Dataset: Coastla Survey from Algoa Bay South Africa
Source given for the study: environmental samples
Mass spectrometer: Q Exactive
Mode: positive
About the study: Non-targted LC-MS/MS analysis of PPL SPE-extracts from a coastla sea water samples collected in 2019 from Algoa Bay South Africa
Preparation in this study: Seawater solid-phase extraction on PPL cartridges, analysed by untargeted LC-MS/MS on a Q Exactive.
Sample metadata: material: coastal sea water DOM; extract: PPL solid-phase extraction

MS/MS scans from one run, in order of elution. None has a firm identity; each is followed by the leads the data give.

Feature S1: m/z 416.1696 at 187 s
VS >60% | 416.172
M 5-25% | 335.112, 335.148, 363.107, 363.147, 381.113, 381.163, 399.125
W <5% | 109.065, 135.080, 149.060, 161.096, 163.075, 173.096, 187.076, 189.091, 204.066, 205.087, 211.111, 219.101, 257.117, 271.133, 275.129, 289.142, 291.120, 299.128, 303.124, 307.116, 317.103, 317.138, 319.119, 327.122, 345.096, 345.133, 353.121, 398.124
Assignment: By mass alone: 161.096 C11H13O+, 109.065 C7H9O+. Formula: undetermined. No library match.

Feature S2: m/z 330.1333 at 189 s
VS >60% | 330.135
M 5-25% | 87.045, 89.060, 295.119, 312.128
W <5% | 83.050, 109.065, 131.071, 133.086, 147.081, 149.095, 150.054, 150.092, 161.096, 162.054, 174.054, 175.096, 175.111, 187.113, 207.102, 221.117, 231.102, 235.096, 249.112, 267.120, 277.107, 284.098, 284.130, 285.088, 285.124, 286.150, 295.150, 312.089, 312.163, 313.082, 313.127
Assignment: Tentative composition C18H20NO5+.
Fragment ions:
m/z 83.050 C5H7O+
m/z 87.045 C4H7O2+
m/z 109.065 C7H9O+
m/z 131.071 C6H11O3+
m/z 147.081 C10H11O+
m/z 149.095 C10H13O+
m/z 150.092 C9H12NO+
m/z 161.096 C11H13O+
m/z 174.054 C10H8NO2+
m/z 175.096 C8H15O4+
m/z 187.113 C13H15O+
m/z 207.102 C12H15O3+
m/z 221.117 C13H17O3+
m/z 231.102 C14H15O3+ (C4H5NO2 lost)
m/z 235.096 C13H15O4+ (C5H5NO lost)
m/z 249.112 C14H17O4+ (C4H3NO lost)
m/z 277.107 C15H17O5+ (C3H3N lost)
m/z 330.135 precursor

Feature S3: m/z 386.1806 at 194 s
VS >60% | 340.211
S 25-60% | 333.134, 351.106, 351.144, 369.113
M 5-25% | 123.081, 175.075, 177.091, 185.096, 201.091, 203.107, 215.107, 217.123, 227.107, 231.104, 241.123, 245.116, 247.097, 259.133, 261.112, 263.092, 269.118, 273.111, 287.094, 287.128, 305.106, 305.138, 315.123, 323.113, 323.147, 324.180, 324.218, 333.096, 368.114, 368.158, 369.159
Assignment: C18H28NO8+; most likely C18H24O8 as [M+NH4]+. No structure assigned.

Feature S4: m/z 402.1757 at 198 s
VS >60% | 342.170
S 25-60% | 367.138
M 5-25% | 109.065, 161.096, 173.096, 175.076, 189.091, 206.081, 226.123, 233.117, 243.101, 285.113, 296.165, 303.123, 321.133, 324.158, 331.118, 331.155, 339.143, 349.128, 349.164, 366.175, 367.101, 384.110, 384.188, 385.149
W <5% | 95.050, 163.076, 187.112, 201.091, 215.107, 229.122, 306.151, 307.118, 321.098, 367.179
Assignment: By mass alone: 109.065 C7H9O+. Formula: undetermined. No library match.

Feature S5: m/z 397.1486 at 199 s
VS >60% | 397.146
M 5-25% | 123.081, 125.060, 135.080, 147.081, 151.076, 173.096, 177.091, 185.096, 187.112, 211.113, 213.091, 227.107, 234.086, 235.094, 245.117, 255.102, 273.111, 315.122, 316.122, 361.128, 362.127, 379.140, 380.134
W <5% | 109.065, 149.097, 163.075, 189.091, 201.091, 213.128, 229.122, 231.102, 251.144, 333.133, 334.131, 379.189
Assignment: Mass differences fit 2 H2O to 361.128, CH2O2 + H2O to 333.133. By mass alone: 173.096 C12H13O+, 151.076 C9H11O2+, 149.097 C10H13O+, 125.060 C7H9O2+, 123.081 C8H11O+, 109.065 C7H9O+. Formula: undetermined. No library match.

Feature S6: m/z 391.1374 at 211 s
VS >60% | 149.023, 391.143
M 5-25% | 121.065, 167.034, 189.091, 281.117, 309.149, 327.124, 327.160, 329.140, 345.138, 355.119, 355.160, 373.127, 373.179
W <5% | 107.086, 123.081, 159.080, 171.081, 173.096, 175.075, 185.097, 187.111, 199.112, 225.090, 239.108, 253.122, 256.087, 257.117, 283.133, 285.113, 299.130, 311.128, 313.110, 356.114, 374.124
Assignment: Mass differences fit H2O to 373.127. Candidate ion formulas, none certain: C20H23O8+ (65% of fragment height). If right, neutral C20H22O8, [M+H]+. If C20H23O8+: fragments: 355.119 C20H19O6+, 327.124 C19H19O5+, 311.128 C19H19O4+, 285.113 C17H17O4+, 283.133 C18H19O3+, 281.117 C18H17O3+, 257.117 C16H17O3+, 253.122 C17H17O2+, 239.108 C16H15O2+, 189.091 C12H13O2+, 187.111 C13H15O+, 185.097 C13H13O+, 175.075 C11H11O2+, 173.096 C12H13O+, 171.081 C12H11O+, 167.034 C8H7O4+, 159.080 C11H11O+, 149.023 C8H5O3+, 123.081 C8H11O+, 121.065 C8H9O+, 107.086 C8H11+. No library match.

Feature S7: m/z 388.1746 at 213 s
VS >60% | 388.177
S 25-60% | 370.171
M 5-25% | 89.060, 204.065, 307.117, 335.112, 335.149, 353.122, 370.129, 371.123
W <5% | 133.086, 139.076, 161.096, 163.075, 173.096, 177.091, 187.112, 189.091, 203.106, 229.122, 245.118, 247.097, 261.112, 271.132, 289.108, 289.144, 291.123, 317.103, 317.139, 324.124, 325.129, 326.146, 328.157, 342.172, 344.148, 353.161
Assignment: By mass alone: 161.096 C11H13O+, 139.076 C8H11O2+, 89.060 C4H9O2+. Formula: undetermined. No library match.

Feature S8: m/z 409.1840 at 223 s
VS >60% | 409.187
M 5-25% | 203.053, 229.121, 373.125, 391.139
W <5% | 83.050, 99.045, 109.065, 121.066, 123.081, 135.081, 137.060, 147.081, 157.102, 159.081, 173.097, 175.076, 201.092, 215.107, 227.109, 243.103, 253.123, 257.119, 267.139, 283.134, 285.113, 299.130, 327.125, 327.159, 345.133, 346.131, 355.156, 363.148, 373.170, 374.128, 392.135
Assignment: Mass differences fit C6H12O6 to 229.121. By mass alone: 157.102 C12H13+, 137.060 C8H9O2+, 123.081 C8H11O+, 109.065 C7H9O+. Formula: undetermined. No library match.
